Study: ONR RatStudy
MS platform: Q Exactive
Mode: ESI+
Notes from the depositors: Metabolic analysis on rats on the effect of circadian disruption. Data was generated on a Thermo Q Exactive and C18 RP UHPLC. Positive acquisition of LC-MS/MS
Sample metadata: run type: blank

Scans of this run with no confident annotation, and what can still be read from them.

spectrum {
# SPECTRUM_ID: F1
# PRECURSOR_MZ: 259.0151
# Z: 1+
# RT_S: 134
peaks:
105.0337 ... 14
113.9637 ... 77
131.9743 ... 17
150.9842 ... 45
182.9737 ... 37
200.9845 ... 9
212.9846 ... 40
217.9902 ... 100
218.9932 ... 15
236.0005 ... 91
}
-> Reads as inorganic or metal-containing ion. (p = 0.80)

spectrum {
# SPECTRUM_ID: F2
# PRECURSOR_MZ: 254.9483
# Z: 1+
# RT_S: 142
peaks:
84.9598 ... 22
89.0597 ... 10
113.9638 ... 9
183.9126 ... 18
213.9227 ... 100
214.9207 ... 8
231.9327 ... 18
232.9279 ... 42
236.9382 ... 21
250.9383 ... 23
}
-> Reads as inorganic or metal-containing ion. (p = 0.80)

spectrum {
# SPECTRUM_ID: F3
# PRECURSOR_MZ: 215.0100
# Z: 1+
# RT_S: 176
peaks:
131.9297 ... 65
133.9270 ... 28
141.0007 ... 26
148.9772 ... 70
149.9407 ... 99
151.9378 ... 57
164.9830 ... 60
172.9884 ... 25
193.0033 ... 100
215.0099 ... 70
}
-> Reads as inorganic or metal-containing ion. (p = 0.80)

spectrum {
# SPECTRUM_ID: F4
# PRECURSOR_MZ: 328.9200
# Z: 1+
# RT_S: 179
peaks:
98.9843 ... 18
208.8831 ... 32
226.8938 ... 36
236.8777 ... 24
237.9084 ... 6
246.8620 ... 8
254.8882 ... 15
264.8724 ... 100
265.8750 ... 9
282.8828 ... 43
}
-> Reads as inorganic or metal-containing ion. (p = 0.80)

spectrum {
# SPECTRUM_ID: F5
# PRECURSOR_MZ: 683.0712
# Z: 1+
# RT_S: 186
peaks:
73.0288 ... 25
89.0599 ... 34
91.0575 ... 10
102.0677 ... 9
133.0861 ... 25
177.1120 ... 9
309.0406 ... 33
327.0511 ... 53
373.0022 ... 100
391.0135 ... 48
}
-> Fragments with one fitting formula: 89.0599 C4H9O2+, 73.0288 C3H5O2+. Often a marker: 89.0599 (polyethylene glycol unit); isomers are possible. Tentative formulas, best first: C27H23O21+ 0.23. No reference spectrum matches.

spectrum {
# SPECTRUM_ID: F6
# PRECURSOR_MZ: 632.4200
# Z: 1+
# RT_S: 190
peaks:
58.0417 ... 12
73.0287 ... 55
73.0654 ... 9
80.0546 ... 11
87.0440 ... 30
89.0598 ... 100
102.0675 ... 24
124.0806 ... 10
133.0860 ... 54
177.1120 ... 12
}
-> Fragments with one fitting formula: 89.0598 C4H9O2+, 87.0440 C4H7O2+, 73.0287 C3H5O2+. Often a marker: 89.0598 (polyethylene glycol unit); isomers are possible. No formula scored well. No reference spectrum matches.

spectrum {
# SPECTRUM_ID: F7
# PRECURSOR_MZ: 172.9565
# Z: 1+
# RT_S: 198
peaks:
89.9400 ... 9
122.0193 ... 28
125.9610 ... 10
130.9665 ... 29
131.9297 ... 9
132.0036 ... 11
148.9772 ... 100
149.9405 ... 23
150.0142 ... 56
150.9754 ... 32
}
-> Reads as inorganic or metal-containing ion. (p = 0.80)

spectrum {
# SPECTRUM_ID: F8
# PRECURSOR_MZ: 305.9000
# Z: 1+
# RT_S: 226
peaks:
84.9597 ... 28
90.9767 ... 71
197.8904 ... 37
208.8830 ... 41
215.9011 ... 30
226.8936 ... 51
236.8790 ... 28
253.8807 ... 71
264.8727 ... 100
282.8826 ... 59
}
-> Reads as inorganic or metal-containing ion. (p = 0.80)

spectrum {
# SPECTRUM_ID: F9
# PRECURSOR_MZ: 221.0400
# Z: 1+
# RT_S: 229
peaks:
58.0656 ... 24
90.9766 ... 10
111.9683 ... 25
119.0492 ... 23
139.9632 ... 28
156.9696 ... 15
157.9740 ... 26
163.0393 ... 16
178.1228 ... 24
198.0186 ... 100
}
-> No formula scored well. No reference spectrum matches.

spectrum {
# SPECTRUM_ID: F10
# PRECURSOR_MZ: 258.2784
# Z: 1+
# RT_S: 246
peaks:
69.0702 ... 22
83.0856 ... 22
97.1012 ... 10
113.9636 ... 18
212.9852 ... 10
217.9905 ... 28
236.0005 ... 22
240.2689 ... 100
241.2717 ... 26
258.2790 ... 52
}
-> Losses from the precursor: H2O to 240.2689. Tentative formulas, best first: C16H36NO+ 0.78. The first would be C16H35NO as [M+H]+. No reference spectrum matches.

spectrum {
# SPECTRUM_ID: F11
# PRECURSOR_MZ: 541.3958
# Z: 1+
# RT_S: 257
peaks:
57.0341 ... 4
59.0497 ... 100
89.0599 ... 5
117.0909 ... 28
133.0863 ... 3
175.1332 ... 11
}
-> Likely PPG (9), CC(O)COC(C)COC(C)COC(C)COC(C)COC(C)COC(C)COC(C)COC(C)CO (C27H56O10, [M+H]+). Likely class: Organooxygen compounds. (p = 0.89).
Ranked candidates for C27H56O10 [M+H]+: PPG (9), CC(O)COC(C)COC(C)COC(C)COC(C)COC(C)COC(C)COC(C)COC(C)CO, p=89%; none of these, p=11%

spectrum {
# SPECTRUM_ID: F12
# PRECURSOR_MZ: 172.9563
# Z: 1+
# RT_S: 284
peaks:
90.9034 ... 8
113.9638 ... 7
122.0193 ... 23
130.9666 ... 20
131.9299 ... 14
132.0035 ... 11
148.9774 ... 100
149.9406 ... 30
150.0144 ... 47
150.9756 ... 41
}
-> Reads as inorganic or metal-containing ion. (p = 0.80)

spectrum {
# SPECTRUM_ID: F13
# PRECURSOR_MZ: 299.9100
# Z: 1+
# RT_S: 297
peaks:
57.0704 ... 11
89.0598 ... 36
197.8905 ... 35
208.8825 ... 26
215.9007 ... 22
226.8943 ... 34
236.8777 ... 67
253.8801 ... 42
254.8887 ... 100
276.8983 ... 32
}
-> Reads as inorganic or metal-containing ion. (p = 0.80)

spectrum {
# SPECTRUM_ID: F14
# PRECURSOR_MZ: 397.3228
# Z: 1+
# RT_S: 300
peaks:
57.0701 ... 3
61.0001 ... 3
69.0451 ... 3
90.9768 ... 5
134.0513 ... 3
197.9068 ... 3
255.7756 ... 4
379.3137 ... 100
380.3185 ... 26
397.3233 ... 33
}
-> Losses from the precursor: H2O to 379.3137. Tentative formulas, best first: C26H41N2O+ 0.86. The first would be C26H40N2O as [M+H]+. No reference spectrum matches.

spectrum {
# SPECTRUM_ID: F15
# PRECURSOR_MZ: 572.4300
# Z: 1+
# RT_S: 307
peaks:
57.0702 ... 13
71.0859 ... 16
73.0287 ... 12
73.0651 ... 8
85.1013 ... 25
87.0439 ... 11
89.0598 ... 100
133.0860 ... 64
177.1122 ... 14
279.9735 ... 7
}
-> Fragments with one fitting formula: 89.0598 C4H9O2+, 85.1013 C6H13+, 73.0287 C3H5O2+, 71.0859 C5H11+, 57.0702 C4H9+. Often a marker: 89.0598 (polyethylene glycol unit); isomers are possible. Tentative formulas, best first: C28H63NO8P+ 0.63. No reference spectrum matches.

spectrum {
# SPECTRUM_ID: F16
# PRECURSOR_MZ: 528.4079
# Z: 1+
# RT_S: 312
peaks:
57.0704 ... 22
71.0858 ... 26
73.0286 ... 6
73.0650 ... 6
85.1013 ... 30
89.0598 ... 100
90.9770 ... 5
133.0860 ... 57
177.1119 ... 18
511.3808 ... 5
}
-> [M+NH4]+ of C26H54O9; probably CCCCCCCCCCOCCOCCOCCOCCOCCOCCOCCOCCO or a near isomer. Likely class: Organooxygen compounds. (p = 0.70).
Ranked candidates for C26H54O9 [M+NH4]+: CCCCCCCCCCOCCOCCOCCOCCOCCOCCOCCOCCO, p=70%; none of these, p=30%

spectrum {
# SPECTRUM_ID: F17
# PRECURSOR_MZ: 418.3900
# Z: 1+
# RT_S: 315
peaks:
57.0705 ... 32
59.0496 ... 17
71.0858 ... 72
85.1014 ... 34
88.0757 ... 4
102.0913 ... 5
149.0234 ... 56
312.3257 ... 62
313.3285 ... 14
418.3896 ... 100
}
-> Fragments with one fitting formula: 88.0757 C4H10NO+, 85.1014 C6H13+, 71.0858 C5H11+, 59.0496 C3H7O+, 57.0705 C4H9+. No formula scored well. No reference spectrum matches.

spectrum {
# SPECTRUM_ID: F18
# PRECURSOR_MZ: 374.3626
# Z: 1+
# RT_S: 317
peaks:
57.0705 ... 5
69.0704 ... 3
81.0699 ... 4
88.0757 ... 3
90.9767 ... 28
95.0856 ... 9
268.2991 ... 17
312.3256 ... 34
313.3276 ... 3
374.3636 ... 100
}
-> Fragments with one fitting formula: 95.0856 C7H11+, 88.0757 C4H10NO+, 81.0699 C6H9+, 69.0704 C5H9+, 57.0705 C4H9+. No formula scored well. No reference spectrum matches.

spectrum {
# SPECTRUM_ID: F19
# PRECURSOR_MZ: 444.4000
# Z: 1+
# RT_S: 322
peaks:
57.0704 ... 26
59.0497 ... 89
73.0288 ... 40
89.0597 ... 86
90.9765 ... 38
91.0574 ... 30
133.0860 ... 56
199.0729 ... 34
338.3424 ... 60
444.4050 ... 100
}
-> Fragments with one fitting formula: 89.0597 C4H9O2+, 73.0288 C3H5O2+, 59.0497 C3H7O+, 57.0704 C4H9+. Often a marker: 89.0597 (polyethylene glycol unit); isomers are possible. No formula scored well. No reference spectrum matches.

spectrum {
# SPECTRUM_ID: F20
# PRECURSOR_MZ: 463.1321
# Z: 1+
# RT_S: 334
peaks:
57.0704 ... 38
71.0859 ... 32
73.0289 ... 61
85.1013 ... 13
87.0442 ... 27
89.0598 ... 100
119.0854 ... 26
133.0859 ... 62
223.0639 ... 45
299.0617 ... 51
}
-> Tentative composition C23H22F3N2O3S+. A better scan would help confirm this. (p = 0.78)

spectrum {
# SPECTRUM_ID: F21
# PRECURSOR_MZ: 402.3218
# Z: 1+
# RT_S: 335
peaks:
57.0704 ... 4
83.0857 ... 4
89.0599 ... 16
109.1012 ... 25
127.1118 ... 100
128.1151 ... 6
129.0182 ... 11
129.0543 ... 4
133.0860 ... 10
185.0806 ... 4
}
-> Ion C22H44NO5+, likely [M+NH4]+ of C22H40O5; structure open. (p = 0.82)

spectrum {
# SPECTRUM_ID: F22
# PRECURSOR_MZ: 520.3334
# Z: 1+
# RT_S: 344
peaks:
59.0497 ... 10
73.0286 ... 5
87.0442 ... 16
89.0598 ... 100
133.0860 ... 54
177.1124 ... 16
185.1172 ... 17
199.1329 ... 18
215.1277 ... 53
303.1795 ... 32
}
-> Likely undecaethylene glycol, OCCOCCOCCOCCOCCOCCOCCOCCOCCOCCOCCO (C22H46O12, [M+NH4]+). Likely class: Organooxygen compounds. (p = 0.79).
Ranked candidates for C22H46O12 [M+NH4]+: undecaethylene glycol, OCCOCCOCCOCCOCCOCCOCCOCCOCCOCCOCCO, p=79%; none of these, p=21%

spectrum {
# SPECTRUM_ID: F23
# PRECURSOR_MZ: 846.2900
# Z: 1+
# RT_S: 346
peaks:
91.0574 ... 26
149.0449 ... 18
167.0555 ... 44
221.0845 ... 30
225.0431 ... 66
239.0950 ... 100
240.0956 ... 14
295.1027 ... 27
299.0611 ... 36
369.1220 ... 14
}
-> Reads as siloxane background ion. (p = 0.95)

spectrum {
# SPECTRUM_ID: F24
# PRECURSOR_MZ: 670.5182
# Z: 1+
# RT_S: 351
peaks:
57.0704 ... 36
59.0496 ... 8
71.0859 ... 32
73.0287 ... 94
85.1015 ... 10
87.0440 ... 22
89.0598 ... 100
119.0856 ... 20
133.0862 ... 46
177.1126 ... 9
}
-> Fragments with one fitting formula: 89.0598 C4H9O2+, 87.0440 C4H7O2+, 73.0287 C3H5O2+, 71.0859 C5H11+, 57.0704 C4H9+. Often a marker: 89.0598 (polyethylene glycol unit); isomers are possible. No formula scored well. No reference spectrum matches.

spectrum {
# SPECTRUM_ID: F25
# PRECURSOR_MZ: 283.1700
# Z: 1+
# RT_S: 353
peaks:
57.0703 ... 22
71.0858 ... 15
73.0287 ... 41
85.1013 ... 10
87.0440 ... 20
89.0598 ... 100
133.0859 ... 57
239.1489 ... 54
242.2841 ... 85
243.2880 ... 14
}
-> Fragments with one fitting formula: 89.0598 C4H9O2+, 87.0440 C4H7O2+, 73.0287 C3H5O2+, 71.0858 C5H11+, 57.0703 C4H9+. Often a marker: 89.0598 (polyethylene glycol unit); isomers are possible. No formula scored well. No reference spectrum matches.

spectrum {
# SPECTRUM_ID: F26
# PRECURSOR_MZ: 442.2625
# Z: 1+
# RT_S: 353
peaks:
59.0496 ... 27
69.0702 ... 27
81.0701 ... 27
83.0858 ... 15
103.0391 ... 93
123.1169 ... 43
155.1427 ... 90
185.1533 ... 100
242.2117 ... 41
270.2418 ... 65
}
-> Fragments with one fitting formula: 123.1169 C9H15+, 103.0391 C4H7O3+, 81.0701 C6H9+, 69.0702 C5H9+, 59.0496 C3H7O+. Tentative formulas, best first: C23H40NO5S+ 0.57; C19H40NO10+ 0.13. The first would be C23H39NO5S as [M+H]+. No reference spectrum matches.

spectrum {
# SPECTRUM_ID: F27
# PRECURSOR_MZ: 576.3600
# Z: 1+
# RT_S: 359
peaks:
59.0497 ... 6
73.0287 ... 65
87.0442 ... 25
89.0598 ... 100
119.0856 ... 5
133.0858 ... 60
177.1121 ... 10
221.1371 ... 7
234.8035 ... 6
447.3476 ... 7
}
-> Tentative composition C25H54NO13+. (p = 0.73).
Ranked candidates for C25H50O13 [M+NH4]+: CCOC(=O)CCOCCOCCOCCOCCOCCOCCOCCOCCOCCOCCO, p=24%; OCCOCCOCCOCCOCCOCCOCCOCCOCCOCCOCCOCC1CO1, p=17%; none of these, p=59%

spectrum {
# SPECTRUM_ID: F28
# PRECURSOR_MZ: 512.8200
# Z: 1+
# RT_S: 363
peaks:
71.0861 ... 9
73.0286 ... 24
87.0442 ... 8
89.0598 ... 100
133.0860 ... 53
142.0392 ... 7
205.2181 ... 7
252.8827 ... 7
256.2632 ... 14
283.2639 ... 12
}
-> Fragments with one fitting formula: 89.0598 C4H9O2+, 87.0442 C4H7O2+, 73.0286 C3H5O2+, 71.0861 C5H11+. Often a marker: 89.0598 (polyethylene glycol unit); isomers are possible. No formula scored well. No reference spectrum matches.

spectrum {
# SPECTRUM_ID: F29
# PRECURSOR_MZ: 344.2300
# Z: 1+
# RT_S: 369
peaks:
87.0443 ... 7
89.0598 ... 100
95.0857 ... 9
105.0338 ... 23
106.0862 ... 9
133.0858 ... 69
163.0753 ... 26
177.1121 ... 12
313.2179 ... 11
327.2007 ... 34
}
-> Tentatively heptaethylene glycol, OCCOCCOCCOCCOCCOCCOCCO (C14H30O8, [M+NH4]+). Likely class: Organooxygen compounds. (p = 0.57).
Ranked candidates for C14H30O8 [M+NH4]+: heptaethylene glycol, OCCOCCOCCOCCOCCOCCOCCO, p=57%; none of these, p=43%

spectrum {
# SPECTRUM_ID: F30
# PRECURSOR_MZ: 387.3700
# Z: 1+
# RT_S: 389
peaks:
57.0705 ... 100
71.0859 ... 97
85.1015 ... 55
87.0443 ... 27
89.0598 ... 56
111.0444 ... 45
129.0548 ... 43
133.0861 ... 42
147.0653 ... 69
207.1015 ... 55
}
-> Fragments with one fitting formula: 89.0598 C4H9O2+, 87.0443 C4H7O2+, 85.1015 C6H13+, 71.0859 C5H11+, 57.0705 C4H9+. Often a marker: 89.0598 (polyethylene glycol unit); isomers are possible. No formula scored well. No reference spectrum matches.

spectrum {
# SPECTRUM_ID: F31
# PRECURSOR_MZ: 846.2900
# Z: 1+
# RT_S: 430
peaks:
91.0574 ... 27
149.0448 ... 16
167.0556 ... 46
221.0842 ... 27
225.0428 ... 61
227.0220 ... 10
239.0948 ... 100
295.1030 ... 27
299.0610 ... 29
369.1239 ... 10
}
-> Reads as siloxane background ion. (p = 0.95)

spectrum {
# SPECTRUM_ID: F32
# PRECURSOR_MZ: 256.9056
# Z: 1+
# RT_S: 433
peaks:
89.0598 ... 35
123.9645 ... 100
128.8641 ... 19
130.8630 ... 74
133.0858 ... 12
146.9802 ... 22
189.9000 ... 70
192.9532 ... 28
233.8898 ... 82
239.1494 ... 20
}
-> Reads as inorganic or metal-containing ion. (p = 0.80)

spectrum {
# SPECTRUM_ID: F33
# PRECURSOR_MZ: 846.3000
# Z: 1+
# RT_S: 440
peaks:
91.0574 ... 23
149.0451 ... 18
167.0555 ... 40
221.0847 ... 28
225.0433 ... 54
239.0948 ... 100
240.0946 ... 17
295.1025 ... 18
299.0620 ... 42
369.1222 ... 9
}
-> Reads as siloxane background ion. (p = 0.95)

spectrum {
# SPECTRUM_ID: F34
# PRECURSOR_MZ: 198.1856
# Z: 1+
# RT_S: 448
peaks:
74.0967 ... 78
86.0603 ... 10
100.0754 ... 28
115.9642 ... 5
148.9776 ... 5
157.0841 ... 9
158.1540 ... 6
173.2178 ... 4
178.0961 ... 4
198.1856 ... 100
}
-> Ion C12H24NO+, likely [M+H]+ of C12H23NO; structure open. (p = 0.73)
